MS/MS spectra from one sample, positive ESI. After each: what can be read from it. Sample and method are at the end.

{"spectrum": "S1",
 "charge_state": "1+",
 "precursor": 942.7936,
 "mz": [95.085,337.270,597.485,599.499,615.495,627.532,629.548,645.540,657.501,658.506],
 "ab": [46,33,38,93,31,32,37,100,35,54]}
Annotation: Fragments with one fitting formula: 95.085 C7H11+. No confident formula. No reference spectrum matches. Observed at 821 s. CE 27.

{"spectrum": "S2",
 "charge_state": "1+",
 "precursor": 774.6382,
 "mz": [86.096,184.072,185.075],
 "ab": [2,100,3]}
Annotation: Lipid PC O-36:1 (C44H88NO7P, [M+H]+); chains and positions are not fixed. This scan alone may not settle the call. Observed at 819 s. CE 27.
Peak formulas, by exact mass: 184.072: C5H15NO4P+

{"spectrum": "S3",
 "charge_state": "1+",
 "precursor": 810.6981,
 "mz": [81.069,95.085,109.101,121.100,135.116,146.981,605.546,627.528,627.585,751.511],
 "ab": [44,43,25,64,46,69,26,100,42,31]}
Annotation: Fragments with one fitting formula: 135.116 C10H15+, 121.100 C9H13+, 109.101 C8H13+, 95.085 C7H11+, 81.069 C6H9+. No confident formula. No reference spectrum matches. Observed at 825 s. CE 27.

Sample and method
Organism: Helicoverpa armigera
MS platform: Thermo Fusion Tribrid Orbitrap
Material: whole larvae
Medium: artificial diet
Method: positive mode
Time: early response (0.5-6 h)
Treatment: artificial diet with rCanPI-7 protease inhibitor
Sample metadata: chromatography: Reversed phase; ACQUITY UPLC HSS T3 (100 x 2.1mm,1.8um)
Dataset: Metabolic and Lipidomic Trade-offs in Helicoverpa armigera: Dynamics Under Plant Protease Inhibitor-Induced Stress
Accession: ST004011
